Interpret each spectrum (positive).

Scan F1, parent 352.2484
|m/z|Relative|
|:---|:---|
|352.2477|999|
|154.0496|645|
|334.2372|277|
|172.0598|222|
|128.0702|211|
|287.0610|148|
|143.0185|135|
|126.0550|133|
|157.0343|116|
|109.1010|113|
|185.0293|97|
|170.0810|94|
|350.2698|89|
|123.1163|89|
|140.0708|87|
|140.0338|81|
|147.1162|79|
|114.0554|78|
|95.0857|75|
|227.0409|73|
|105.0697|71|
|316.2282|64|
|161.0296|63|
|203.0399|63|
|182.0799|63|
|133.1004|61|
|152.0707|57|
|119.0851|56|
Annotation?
C20H34NO4+; most likely C20H33NO4 as [M+H]+. No structure assigned. Confidence 0.89. RT = 772 s.
Fragment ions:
- 95.0857 = C7H11+
- 105.0697 = C8H9+
- 109.1010 = C8H13+
- 114.0554 = C5H8NO2+
- 119.0851 = C9H11+
- 123.1163 = C9H15+
- 126.0550 = C6H8NO2+
- 128.0702 = C6H10NO2+
- 133.1004 = C10H13+
- 140.0338 = C6H6NO3+
- 140.0708 = C7H10NO2+
- 147.1162 = C11H15+
- 152.0707 = C8H10NO2+
- 154.0496 = C7H8NO3+ loss of C13H26O
- 170.0810 = C8H12NO3+ loss of C12H22O
- 172.0598 = C7H10NO4+ loss of C13H24
- 182.0799 = C9H12NO3+ loss of C11H22O
- 316.2282 = C20H30NO2+ loss of 2 H2O
- 334.2372 = C20H32NO3+ loss of H2O
- 352.2477 = C20H34NO4+ precursor

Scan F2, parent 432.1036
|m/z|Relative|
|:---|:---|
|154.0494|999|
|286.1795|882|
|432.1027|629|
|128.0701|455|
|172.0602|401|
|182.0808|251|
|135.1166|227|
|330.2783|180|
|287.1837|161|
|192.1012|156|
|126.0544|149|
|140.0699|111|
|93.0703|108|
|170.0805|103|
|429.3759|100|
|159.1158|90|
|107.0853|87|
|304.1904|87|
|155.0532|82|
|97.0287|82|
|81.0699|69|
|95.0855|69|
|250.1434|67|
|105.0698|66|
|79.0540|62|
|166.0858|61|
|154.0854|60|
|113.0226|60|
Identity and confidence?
Fragments with one fitting formula: 159.1158 C12H15+, 135.1166 C10H15+, 113.0226 C5H5O3+, 107.0853 C8H11+, 105.0698 C8H9+, 97.0287 C5H5O2+, 95.0855 C7H11+, 93.0703 C7H9+, 81.0699 C6H9+, 79.0540 C6H7+. RT = 792 s

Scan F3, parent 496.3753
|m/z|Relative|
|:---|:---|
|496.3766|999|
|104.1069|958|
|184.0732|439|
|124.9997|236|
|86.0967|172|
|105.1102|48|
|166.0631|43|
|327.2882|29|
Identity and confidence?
Probably LPC O-17:0, C25H54NO6P, as [M+H]+. Confidence 0.80. RT = 654 s.
Fragment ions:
- 86.0967 = C5H12N+
- 104.1069 = C5H14NO+
- 124.9997 = C2H6O4P+
- 166.0631 = C5H13NO3P+
- 184.0732 = C5H15NO4P+
- 496.3766 = C25H55NO6P+ precursor

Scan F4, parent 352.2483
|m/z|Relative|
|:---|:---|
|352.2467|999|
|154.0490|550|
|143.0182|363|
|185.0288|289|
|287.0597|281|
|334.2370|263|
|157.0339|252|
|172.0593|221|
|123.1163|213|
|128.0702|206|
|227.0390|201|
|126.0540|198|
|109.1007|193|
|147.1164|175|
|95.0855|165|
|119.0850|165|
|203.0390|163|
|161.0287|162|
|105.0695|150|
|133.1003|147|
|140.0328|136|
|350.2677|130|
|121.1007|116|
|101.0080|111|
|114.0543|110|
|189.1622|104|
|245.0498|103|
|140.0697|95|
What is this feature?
Tentative composition C20H34NO4+. Confidence 0.77. RT = 776 s.
Fragment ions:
- 95.0855 = C7H11+
- 105.0695 = C8H9+
- 109.1007 = C8H13+
- 114.0543 = C5H8NO2+
- 119.0850 = C9H11+
- 121.1007 = C9H13+
- 123.1163 = C9H15+
- 126.0540 = C6H8NO2+
- 128.0702 = C6H10NO2+
- 133.1003 = C10H13+
- 140.0328 = C6H6NO3+
- 140.0697 = C7H10NO2+
- 147.1164 = C11H15+
- 154.0490 = C7H8NO3+ loss of C13H26O
- 172.0593 = C7H10NO4+ loss of C13H24
- 189.1622 = C14H21+ loss of C6H13NO4
- 334.2370 = C20H32NO3+ loss of H2O
- 352.2467 = C20H34NO4+ precursor

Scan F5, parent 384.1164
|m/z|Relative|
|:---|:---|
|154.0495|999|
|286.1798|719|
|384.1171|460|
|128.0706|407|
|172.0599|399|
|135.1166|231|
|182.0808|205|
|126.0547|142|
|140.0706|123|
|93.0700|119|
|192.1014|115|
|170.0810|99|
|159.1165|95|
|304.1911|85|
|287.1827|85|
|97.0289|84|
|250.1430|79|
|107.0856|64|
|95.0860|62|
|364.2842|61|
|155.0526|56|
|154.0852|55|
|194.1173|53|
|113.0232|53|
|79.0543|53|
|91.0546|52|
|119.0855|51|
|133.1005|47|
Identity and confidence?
Fragments with one fitting formula: 159.1165 C12H15+, 135.1166 C10H15+, 119.0855 C9H11+, 113.0232 C5H5O3+, 107.0856 C8H11+, 97.0289 C5H5O2+, 95.0860 C7H11+, 93.0700 C7H9+, 91.0546 C7H7+, 79.0543 C6H7+. RT = 764 s

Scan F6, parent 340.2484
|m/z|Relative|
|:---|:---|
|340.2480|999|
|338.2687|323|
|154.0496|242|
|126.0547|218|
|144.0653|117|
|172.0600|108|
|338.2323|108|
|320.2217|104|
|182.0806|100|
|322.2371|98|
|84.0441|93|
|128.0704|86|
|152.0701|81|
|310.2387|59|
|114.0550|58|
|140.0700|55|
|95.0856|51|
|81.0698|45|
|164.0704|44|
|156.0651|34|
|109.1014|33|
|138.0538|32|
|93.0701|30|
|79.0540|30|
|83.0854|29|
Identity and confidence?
C19H34NO4+; most likely C19H33NO4 as [M+H]+. No structure assigned. Confidence 0.95. RT = 763 s.
Fragment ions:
- 79.0540 = C6H7+
- 81.0698 = C6H9+
- 83.0854 = C6H11+
- 84.0441 = C4H6NO+
- 93.0701 = C7H9+
- 95.0856 = C7H11+
- 109.1014 = C8H13+
- 114.0550 = C5H8NO2+
- 126.0547 = C6H8NO2+
- 128.0704 = C6H10NO2+
- 138.0538 = C7H8NO2+
- 140.0700 = C7H10NO2+
- 144.0653 = C6H10NO3+ loss of C13H24O
- 152.0701 = C8H10NO2+ loss of C11H24O2
- 154.0496 = C7H8NO3+ loss of C12H26O
- 156.0651 = C7H10NO3+ loss of C12H24O
- 164.0704 = C9H10NO2+ loss of C10H24O2
- 172.0600 = C7H10NO4+ loss of C12H24
- 182.0806 = C9H12NO3+ loss of C10H22O
- 310.2387 = C18H32NO3+ loss of CH2O
- 322.2371 = C19H32NO3+ loss of H2O
- 340.2480 = C19H34NO4+ precursor

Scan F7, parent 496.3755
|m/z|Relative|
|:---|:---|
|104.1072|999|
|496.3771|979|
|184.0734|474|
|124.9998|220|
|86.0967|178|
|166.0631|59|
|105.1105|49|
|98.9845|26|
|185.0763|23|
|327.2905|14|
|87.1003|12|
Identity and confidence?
Probably LPC O-17:0, C25H54NO6P, as [M+H]+. Confidence 0.79. RT = 656 s.
Fragment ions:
- 86.0967 = C5H12N+
- 104.1072 = C5H14NO+
- 124.9998 = C2H6O4P+
- 166.0631 = C5H13NO3P+
- 184.0734 = C5H15NO4P+
- 496.3771 = C25H55NO6P+ precursor

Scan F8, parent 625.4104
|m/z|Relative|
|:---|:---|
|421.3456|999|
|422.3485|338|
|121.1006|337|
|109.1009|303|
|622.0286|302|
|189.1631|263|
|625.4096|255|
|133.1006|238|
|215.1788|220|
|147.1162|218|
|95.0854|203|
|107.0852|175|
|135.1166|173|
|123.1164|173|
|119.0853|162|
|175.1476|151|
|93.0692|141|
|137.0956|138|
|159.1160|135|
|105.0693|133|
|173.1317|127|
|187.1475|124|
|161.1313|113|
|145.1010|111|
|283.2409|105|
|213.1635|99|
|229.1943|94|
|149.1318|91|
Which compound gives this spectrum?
Tentative composition C38H57O7+. Confidence 0.78. RT = 688 s.
Fragment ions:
- 93.0692 = C7H9+
- 95.0854 = C7H11+
- 105.0693 = C8H9+
- 107.0852 = C8H11+
- 109.1009 = C8H13+
- 119.0853 = C9H11+
- 121.1006 = C9H13+
- 123.1164 = C9H15+
- 133.1006 = C10H13+
- 135.1166 = C10H15+
- 137.0956 = C9H13O+
- 145.1010 = C11H13+
- 147.1162 = C11H15+
- 149.1318 = C11H17+
- 159.1160 = C12H15+
- 161.1313 = C12H17+
- 173.1317 = C13H17+
- 175.1476 = C13H19+
- 187.1475 = C14H19+
- 189.1631 = C14H21+
- 213.1635 = C16H21+
- 215.1788 = C16H23+
- 229.1943 = C17H25+
- 283.2409 = C21H31+
- 421.3456 = C30H45O+
- 625.4096 = C38H57O7+ precursor

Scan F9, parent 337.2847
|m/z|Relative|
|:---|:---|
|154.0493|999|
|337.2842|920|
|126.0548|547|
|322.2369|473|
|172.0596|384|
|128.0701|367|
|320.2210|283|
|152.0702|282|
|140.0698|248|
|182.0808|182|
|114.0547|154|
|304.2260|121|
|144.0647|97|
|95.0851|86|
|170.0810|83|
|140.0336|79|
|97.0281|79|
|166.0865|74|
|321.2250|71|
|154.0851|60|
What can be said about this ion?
Fragments with one fitting formula: 114.0547 C5H8NO2+, 95.0851 C7H11+. RT = 769 s

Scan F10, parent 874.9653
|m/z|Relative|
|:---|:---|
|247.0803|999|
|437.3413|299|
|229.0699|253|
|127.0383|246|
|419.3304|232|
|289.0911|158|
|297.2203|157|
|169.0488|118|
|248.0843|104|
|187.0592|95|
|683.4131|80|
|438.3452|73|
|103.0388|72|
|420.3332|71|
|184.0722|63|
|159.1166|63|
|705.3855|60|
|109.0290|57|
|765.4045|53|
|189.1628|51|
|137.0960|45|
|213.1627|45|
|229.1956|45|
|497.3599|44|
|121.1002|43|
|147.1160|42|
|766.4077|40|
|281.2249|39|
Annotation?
Fragments with one fitting formula: 159.1166 C12H15+, 109.0290 C6H5O2+, 103.0388 C4H7O3+. RT = 716 s

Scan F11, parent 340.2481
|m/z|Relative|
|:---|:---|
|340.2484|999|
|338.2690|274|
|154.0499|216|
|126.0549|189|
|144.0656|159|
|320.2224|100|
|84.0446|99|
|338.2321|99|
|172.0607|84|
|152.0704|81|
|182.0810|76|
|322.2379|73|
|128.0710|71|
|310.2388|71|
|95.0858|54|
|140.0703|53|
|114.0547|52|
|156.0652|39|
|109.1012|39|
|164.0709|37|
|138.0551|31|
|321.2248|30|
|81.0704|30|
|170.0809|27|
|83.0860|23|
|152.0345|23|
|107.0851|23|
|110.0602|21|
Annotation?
C19H34NO4+; most likely C19H33NO4 as [M+H]+. No structure assigned. Confidence 0.95. RT = 765 s.
Fragment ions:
- 81.0704 = C6H9+
- 83.0860 = C6H11+
- 84.0446 = C4H6NO+
- 95.0858 = C7H11+
- 107.0851 = C8H11+
- 109.1012 = C8H13+
- 110.0602 = C6H8NO+
- 114.0547 = C5H8NO2+
- 126.0549 = C6H8NO2+
- 128.0710 = C6H10NO2+
- 138.0551 = C7H8NO2+
- 140.0703 = C7H10NO2+
- 144.0656 = C6H10NO3+ loss of C13H24O
- 152.0345 = C7H6NO3+ loss of C12H28O
- 152.0704 = C8H10NO2+ loss of C11H24O2
- 154.0499 = C7H8NO3+ loss of C12H26O
- 156.0652 = C7H10NO3+ loss of C12H24O
- 164.0709 = C9H10NO2+ loss of C10H24O2
- 170.0809 = C8H12NO3+ loss of C11H22O
- 172.0607 = C7H10NO4+ loss of C12H24
- 182.0810 = C9H12NO3+ loss of C10H22O
- 310.2388 = C18H32NO3+ loss of CH2O
- 322.2379 = C19H32NO3+ loss of H2O
- 340.2484 = C19H34NO4+ precursor

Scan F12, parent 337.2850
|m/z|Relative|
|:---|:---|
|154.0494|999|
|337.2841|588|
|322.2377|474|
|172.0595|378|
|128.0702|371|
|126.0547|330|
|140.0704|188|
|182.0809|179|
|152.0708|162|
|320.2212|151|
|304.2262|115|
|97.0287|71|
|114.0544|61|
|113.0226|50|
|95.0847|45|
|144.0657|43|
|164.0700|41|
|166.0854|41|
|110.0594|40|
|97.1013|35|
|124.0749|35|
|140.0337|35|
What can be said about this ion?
Fragments with one fitting formula: 152.0708 C8H10NO2+, 114.0544 C5H8NO2+, 113.0226 C5H5O3+, 97.0287 C5H5O2+. RT = 771 s

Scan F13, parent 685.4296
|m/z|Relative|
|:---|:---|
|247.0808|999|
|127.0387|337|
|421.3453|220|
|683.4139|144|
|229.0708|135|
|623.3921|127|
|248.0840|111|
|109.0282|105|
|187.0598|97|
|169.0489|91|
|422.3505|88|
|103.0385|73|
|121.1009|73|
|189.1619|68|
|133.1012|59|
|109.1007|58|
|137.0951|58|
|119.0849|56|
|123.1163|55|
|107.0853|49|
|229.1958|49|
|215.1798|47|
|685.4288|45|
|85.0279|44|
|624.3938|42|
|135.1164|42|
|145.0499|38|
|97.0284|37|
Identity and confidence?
C40H61O9+; most likely C40H60O9 as [M+H]+. No structure assigned. Confidence 0.78. RT = 665 s.
Fragment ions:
- 85.0279 = C4H5O2+
- 103.0385 = C4H7O3+
- 107.0853 = C8H11+
- 109.0282 = C6H5O2+
- 109.1007 = C8H13+
- 119.0849 = C9H11+
- 121.1009 = C9H13+
- 123.1163 = C9H15+
- 127.0387 = C6H7O3+
- 133.1012 = C10H13+
- 135.1164 = C10H15+
- 137.0951 = C9H13O+
- 169.0489 = C8H9O4+
- 187.0598 = C8H11O5+
- 189.1619 = C14H21+
- 215.1798 = C16H23+
- 229.0708 = C10H13O6+
- 229.1958 = C17H25+
- 247.0808 = C10H15O7+
- 421.3453 = C30H45O+
- 623.3921 = C38H55O7+ loss of C2H6O2
- 685.4288 = C40H61O9+ precursor

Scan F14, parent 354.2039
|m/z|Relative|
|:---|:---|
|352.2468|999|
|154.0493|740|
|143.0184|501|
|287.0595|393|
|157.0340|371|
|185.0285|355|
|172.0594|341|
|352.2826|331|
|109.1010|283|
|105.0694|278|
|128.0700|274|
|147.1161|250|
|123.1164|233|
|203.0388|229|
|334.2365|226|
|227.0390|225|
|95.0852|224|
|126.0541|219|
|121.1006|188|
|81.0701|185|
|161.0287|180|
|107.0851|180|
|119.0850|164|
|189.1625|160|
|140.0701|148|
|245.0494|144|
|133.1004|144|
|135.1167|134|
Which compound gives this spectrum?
Fragments with one fitting formula: 147.1161 C11H15+, 135.1167 C10H15+, 133.1004 C10H13+, 123.1164 C9H15+, 121.1006 C9H13+, 119.0850 C9H11+, 109.1010 C8H13+, 107.0851 C8H11+, 105.0694 C8H9+, 95.0852 C7H11+, 81.0701 C6H9+. RT = 775 s

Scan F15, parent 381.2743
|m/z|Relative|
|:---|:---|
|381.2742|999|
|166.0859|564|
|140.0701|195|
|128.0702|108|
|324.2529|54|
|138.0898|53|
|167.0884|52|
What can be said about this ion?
C21H37N2O4+; most likely C21H36N2O4 as [M+H]+. No structure assigned. This scan alone may not settle the call. Confidence 0.75. RT = 625 s.
Fragment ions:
- 128.0702 = C6H10NO2+
- 138.0898 = C8H12NO+
- 140.0701 = C7H10NO2+
- 166.0859 = C9H12NO2+
- 324.2529 = C19H34NO3+ loss of C2H3NO
- 381.2742 = C21H37N2O4+ precursor

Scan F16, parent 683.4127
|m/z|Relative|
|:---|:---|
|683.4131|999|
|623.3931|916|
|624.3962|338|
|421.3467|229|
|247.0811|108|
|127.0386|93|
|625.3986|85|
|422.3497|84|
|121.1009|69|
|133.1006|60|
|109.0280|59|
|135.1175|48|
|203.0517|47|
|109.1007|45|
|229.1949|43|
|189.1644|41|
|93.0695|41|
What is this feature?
C38H60NaO9+; most likely C38H60O9 as [M+Na]+. No structure assigned. Confidence 0.80. RT = 649 s.
Fragment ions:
- 93.0695 = C7H9+
- 109.0280 = C6H5O2+
- 109.1007 = C8H13+
- 121.1009 = C9H13+
- 127.0386 = C6H7O3+
- 133.1006 = C10H13+
- 135.1175 = C10H15+
- 189.1644 = C14H21+
- 203.0517 = C6H12NaO6+
- 229.1949 = C17H25+
- 247.0811 = C10H15O7+
- 421.3467 = C30H45O+
- 683.4131 = C38H60NaO9+ precursor

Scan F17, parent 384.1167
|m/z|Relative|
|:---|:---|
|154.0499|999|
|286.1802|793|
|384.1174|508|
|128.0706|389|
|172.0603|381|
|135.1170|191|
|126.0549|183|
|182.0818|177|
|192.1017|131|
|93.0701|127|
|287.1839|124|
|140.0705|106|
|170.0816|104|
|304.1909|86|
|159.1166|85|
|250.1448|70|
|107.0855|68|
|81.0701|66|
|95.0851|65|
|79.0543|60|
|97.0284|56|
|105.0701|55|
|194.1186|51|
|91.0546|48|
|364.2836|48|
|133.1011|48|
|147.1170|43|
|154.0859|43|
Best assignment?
Fragments with one fitting formula: 159.1166 C12H15+, 135.1170 C10H15+, 107.0855 C8H11+, 105.0701 C8H9+, 95.0851 C7H11+, 93.0701 C7H9+, 81.0701 C6H9+, 79.0543 C6H7+. RT = 765 s

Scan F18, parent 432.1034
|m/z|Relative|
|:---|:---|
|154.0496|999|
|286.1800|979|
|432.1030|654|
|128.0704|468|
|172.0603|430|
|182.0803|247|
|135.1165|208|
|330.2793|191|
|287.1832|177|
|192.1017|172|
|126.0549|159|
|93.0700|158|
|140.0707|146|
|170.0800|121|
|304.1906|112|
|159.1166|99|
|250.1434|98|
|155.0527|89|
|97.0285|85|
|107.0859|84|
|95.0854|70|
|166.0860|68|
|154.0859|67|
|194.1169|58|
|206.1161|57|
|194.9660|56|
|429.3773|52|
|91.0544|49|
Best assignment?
Fragments with one fitting formula: 159.1166 C12H15+, 140.0707 C7H10NO2+, 135.1165 C10H15+, 107.0859 C8H11+, 95.0854 C7H11+, 93.0700 C7H9+. RT = 789 s

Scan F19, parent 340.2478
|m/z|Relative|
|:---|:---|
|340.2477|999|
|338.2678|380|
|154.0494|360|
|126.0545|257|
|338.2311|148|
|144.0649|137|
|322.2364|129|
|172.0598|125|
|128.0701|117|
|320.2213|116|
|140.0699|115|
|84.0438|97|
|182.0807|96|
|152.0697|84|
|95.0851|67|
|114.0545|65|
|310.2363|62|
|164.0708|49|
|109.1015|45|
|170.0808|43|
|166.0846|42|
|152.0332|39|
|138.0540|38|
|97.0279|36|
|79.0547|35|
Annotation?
C19H34NO4+; most likely C19H33NO4 as [M+H]+. No structure assigned. Confidence 0.95. RT = 762 s.
Fragment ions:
- 79.0547 = C6H7+
- 84.0438 = C4H6NO+
- 95.0851 = C7H11+
- 97.0279 = C5H5O2+
- 109.1015 = C8H13+
- 114.0545 = C5H8NO2+
- 126.0545 = C6H8NO2+
- 128.0701 = C6H10NO2+
- 138.0540 = C7H8NO2+
- 140.0699 = C7H10NO2+
- 144.0649 = C6H10NO3+ loss of C13H24O
- 152.0332 = C7H6NO3+ loss of C12H28O
- 152.0697 = C8H10NO2+ loss of C11H24O2
- 154.0494 = C7H8NO3+ loss of C12H26O
- 164.0708 = C9H10NO2+ loss of C10H24O2
- 166.0846 = C9H12NO2+ loss of C10H22O2
- 170.0808 = C8H12NO3+ loss of C11H22O
- 172.0598 = C7H10NO4+ loss of C12H24
- 182.0807 = C9H12NO3+ loss of C10H22O
- 310.2363 = C18H32NO3+ loss of CH2O
- 322.2364 = C19H32NO3+ loss of H2O
- 340.2477 = C19H34NO4+ precursor

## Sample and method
Sample origin: Melophlus (sponge)
Setting: Guam
Extract: dichloromethane-methanol (1:1)
Method: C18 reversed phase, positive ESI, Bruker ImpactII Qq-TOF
Material: frozen sponge tissue
Data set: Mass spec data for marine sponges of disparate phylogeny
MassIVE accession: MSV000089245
